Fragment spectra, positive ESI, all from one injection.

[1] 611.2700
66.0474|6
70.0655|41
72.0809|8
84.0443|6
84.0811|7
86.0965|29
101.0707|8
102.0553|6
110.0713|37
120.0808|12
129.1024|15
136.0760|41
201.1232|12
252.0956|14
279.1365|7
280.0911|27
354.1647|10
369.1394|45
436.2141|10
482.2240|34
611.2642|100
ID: Low-mass fragments fit 136.0760 C8H10NO+, 120.0808 C8H10N+, 110.0713 C5H8N3+, 102.0553 C4H8NO2+, 101.0707 C4H9N2O+, 86.0965 C5H12N+, 84.0811 C5H10N+, 84.0443 C4H6NO+, 72.0809 C4H10N+, 70.0655 C4H8N+. Retention time: 0.6 min.

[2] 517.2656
70.0655|52 C4H8N+
72.0812|28 C4H10N+
74.0604|9 C3H8NO+
84.0446|10 C4H6NO+
84.0810|13 C5H10N+
86.0966|100 C5H12N+
87.0997|5
101.0711|4 C4H9N2O+
102.0551|9 C4H8NO2+
104.0529|7
110.0714|16 C5H8N3+
120.0809|15 C8H10N+
129.1024|21
136.0759|4 C8H10NO+
143.1179|6 C7H15N2O+
157.1340|8 C8H17N2O+
159.0918|9 C10H11N2+
187.1439|6 C9H19N2O2+
201.1236|9 C9H17N2O3+
215.1392|7 C10H19N2O3+
229.1181|4 C10H17N2O4+
254.1492|4 C12H20N3O3+
ID: Tentative composition C26H37N4O7+. This ion alone may not settle the call. Confidence 0.74. Retention time: 3.2 min.

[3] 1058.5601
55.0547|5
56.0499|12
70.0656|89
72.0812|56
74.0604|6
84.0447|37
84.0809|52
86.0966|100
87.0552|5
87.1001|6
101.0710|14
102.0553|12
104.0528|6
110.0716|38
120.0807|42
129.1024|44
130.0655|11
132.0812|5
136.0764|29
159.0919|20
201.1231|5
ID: Low-mass fragments fit 159.0919 C10H11N2+, 136.0764 C8H10NO+, 130.0655 C9H8N+, 120.0807 C8H10N+, 110.0716 C5H8N3+, 102.0553 C4H8NO2+, 101.0710 C4H9N2O+, 87.0552 C3H7N2O+, 86.0966 C5H12N+, 84.0809 C5H10N+, 84.0447 C4H6NO+, 74.0604 C3H8NO+, 72.0812 C4H10N+, 70.0656 C4H8N+, 56.0499 C3H6N+. Retention time: 4.8 min.

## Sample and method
Organism or sample type: Mus musculus
Instrument: Q Exactive
Material: duodenum
Extract: methanol-water (1:1)
Method: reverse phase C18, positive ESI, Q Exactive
Study: ABX 3D Mouse Plates 1-16
Tags: 3DMouse
